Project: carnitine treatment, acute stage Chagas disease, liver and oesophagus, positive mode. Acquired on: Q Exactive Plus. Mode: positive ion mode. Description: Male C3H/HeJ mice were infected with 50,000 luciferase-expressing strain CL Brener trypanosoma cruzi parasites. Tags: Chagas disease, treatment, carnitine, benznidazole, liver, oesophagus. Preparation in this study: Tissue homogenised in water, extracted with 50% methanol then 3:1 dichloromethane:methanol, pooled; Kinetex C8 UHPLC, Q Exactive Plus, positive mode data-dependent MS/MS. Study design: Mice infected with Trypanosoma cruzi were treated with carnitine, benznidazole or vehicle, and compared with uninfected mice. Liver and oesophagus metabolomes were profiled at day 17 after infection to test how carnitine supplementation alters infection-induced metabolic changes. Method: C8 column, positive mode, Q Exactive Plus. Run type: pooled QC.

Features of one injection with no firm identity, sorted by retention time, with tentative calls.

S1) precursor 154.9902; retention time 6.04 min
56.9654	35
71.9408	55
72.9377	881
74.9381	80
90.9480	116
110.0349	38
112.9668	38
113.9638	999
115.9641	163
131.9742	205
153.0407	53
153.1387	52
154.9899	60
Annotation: Likely inorganic or metal-containing ion.

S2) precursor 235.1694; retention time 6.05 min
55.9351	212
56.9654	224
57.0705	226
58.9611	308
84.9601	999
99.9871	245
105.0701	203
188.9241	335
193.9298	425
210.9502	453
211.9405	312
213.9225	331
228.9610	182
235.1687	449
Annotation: By mass alone: 105.0701 C8H9+.

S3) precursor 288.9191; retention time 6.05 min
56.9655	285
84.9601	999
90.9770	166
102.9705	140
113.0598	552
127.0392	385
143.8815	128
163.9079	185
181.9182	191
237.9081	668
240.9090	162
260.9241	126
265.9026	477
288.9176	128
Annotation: Likely inorganic or metal-containing ion.

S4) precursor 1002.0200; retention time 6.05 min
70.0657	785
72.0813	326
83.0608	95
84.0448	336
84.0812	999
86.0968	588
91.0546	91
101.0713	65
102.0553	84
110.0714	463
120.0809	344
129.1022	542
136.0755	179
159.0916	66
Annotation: By mass alone: 159.0916 C10H11N2+, 136.0755 C8H10NO+, 129.1022 C6H13N2O+, 120.0809 C8H10N+, 110.0714 C5H8N3+, 102.0553 C4H8NO2+, 101.0713 C4H9N2O+, 91.0546 C7H7+, 86.0968 C5H12N+, 84.0812 C5H10N+, 84.0448 C4H6NO+, 83.0608 C4H7N2+, 72.0813 C4H10N+, 70.0657 C4H8N+.

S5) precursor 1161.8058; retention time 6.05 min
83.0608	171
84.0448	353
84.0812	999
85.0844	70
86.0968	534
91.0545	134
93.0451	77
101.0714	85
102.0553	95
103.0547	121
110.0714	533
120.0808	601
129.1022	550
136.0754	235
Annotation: By mass alone: 129.1022 C6H13N2O+, 120.0808 C8H10N+, 110.0714 C5H8N3+, 103.0547 C8H7+, 102.0553 C4H8NO2+, 101.0714 C4H9N2O+, 93.0451 C5H5N2+, 91.0545 C7H7+, 86.0968 C5H12N+, 84.0812 C5H10N+, 84.0448 C4H6NO+, 83.0608 C4H7N2+.

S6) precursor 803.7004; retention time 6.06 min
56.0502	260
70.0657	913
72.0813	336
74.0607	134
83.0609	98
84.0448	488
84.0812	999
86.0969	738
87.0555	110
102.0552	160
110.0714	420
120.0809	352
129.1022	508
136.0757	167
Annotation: By mass alone: 136.0757 C8H10NO+, 129.1022 C6H13N2O+, 120.0809 C8H10N+, 110.0714 C5H8N3+, 102.0552 C4H8NO2+, 87.0555 C3H7N2O+, 86.0969 C5H12N+, 84.0812 C5H10N+, 84.0448 C4H6NO+, 83.0609 C4H7N2+, 74.0607 C3H8NO+, 72.0813 C4H10N+, 70.0657 C4H8N+.

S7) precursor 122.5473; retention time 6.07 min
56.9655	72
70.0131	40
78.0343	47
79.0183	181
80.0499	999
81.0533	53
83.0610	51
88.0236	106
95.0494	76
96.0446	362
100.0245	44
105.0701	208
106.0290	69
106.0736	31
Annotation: No confident match or formula.

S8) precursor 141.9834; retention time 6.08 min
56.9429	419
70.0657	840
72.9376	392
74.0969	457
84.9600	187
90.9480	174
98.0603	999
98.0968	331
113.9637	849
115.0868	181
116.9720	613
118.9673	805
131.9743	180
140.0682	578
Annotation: Likely inorganic or metal-containing ion. A better scan would help confirm this.

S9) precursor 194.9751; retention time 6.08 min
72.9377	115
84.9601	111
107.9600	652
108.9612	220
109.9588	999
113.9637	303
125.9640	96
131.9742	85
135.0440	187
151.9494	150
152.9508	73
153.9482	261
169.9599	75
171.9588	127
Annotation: Likely inorganic or metal-containing ion.

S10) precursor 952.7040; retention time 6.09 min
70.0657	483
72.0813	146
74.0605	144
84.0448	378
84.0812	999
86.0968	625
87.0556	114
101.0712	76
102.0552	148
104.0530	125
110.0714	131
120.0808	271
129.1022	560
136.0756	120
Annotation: By mass alone: 136.0756 C8H10NO+, 129.1022 C6H13N2O+, 120.0808 C8H10N+, 110.0714 C5H8N3+, 102.0552 C4H8NO2+, 101.0712 C4H9N2O+, 87.0556 C3H7N2O+, 86.0968 C5H12N+, 84.0812 C5H10N+, 84.0448 C4H6NO+, 74.0605 C3H8NO+, 72.0813 C4H10N+, 70.0657 C4H8N+.

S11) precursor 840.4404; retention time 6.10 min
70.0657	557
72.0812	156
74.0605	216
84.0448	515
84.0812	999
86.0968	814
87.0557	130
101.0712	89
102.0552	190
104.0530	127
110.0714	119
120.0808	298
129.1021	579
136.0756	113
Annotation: By mass alone: 136.0756 C8H10NO+, 129.1021 C6H13N2O+, 120.0808 C8H10N+, 110.0714 C5H8N3+, 102.0552 C4H8NO2+, 101.0712 C4H9N2O+, 87.0557 C3H7N2O+, 86.0968 C5H12N+, 84.0812 C5H10N+, 84.0448 C4H6NO+, 74.0605 C3H8NO+, 72.0812 C4H10N+, 70.0657 C4H8N+.

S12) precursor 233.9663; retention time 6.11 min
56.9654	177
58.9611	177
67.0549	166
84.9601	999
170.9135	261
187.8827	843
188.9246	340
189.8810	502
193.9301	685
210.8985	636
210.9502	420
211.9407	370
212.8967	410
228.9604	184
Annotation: Likely inorganic or metal-containing ion.

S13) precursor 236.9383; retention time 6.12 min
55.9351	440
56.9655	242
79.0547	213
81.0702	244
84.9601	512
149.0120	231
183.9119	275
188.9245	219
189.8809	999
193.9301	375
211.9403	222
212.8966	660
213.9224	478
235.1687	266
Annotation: Likely inorganic or metal-containing ion. A better scan would help confirm this.

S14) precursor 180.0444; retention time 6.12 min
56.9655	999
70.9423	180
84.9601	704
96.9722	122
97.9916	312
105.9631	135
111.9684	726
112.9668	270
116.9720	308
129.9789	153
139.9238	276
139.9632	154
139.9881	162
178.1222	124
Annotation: Likely inorganic or metal-containing ion. A better scan would help confirm this.

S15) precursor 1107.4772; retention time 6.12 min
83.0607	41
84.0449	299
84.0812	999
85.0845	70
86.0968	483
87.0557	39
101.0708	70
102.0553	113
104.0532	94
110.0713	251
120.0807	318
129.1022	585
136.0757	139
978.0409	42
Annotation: By mass alone: 136.0757 C8H10NO+, 129.1022 C6H13N2O+, 120.0807 C8H10N+, 110.0713 C5H8N3+, 102.0553 C4H8NO2+, 101.0708 C4H9N2O+, 86.0968 C5H12N+, 84.0812 C5H10N+, 84.0449 C4H6NO+.

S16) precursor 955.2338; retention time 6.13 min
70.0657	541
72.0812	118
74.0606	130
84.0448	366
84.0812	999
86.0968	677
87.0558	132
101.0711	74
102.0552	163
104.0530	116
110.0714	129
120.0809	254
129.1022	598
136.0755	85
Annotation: By mass alone: 136.0755 C8H10NO+, 129.1022 C6H13N2O+, 120.0809 C8H10N+, 110.0714 C5H8N3+, 102.0552 C4H8NO2+, 101.0711 C4H9N2O+, 87.0558 C3H7N2O+, 86.0968 C5H12N+, 84.0812 C5H10N+, 84.0448 C4H6NO+, 74.0606 C3H8NO+, 72.0812 C4H10N+, 70.0657 C4H8N+.

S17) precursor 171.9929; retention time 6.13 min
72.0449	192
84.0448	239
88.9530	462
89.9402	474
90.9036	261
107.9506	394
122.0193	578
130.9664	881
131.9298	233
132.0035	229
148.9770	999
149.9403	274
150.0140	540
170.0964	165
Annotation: Likely inorganic or metal-containing ion.

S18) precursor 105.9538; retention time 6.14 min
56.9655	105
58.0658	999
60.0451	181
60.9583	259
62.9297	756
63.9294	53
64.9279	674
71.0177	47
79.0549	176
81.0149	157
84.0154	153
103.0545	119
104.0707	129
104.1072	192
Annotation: No annotation.

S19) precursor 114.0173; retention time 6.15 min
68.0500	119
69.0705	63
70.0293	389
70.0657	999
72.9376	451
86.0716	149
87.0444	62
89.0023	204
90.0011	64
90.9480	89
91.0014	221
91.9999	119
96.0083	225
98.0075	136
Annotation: By mass alone: 96.0083 C4H2NO2+, 70.0293 C3H4NO+.

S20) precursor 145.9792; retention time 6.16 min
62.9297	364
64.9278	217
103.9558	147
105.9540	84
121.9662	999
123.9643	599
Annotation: Likely inorganic or metal-containing ion.

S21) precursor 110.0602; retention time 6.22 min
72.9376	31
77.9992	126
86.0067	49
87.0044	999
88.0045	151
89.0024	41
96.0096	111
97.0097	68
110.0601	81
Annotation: The ion is C6H8NO+. A better scan would help confirm this. Some main peaks are unassigned, so the spectrum may be mixed.

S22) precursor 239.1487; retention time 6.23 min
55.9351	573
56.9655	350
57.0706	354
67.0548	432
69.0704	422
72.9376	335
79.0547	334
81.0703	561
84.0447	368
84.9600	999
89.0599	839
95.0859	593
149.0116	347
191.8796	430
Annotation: Ion formula probably C10H23O6+. Some main peaks are unassigned, so the spectrum may be mixed.

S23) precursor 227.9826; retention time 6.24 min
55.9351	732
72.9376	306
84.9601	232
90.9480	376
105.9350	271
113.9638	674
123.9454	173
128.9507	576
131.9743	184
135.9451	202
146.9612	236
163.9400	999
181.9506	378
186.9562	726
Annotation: Likely inorganic or metal-containing ion.

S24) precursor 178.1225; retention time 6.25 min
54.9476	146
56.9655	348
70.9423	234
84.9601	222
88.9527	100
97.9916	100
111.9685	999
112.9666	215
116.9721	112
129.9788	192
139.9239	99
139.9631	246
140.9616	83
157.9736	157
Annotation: Ion formula probably C11H16NO+. Some main peaks are unassigned, so the spectrum may be mixed.

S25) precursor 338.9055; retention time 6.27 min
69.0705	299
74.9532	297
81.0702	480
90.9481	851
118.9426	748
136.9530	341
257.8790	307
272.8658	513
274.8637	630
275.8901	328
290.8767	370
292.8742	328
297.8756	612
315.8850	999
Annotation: Likely inorganic or metal-containing ion.

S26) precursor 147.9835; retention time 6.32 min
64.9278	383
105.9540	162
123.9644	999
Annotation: Likely inorganic or metal-containing ion.

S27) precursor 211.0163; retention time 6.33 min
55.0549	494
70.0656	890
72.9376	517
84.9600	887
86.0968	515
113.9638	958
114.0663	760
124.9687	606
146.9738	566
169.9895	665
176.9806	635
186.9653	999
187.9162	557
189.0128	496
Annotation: Unknown.

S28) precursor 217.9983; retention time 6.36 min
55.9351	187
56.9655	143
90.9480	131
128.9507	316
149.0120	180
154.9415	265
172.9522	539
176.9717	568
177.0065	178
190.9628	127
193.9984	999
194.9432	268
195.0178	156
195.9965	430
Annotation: Reads as iron adduct ion (FeC5H10N2O4+).

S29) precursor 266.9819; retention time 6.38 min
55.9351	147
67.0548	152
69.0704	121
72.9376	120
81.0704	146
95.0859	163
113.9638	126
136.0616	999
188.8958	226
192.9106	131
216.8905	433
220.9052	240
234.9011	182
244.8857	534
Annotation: Unassigned.
